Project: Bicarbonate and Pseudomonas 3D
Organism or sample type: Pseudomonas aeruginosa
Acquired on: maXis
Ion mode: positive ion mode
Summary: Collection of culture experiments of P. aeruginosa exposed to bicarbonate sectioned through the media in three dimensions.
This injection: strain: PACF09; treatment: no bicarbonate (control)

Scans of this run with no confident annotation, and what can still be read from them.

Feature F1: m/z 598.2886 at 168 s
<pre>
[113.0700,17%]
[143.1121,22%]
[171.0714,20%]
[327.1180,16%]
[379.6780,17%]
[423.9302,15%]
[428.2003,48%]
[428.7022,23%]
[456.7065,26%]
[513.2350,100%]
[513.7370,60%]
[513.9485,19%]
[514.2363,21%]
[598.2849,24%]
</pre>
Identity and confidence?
No annotation.

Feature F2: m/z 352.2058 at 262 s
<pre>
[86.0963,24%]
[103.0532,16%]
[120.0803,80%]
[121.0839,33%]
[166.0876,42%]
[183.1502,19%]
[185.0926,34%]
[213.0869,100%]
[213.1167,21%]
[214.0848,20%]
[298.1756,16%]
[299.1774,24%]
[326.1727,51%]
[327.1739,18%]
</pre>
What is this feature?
Losses from the precursor: 3 H2O to 298.1756. Small ions: 120.0803 C8H10N+, 86.0963 C5H12N+.

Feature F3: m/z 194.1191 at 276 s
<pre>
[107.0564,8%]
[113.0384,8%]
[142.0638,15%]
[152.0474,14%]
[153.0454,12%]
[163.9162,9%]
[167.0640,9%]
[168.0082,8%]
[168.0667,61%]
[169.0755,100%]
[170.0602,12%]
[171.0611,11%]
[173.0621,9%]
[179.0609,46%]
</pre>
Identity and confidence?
Not annotated.
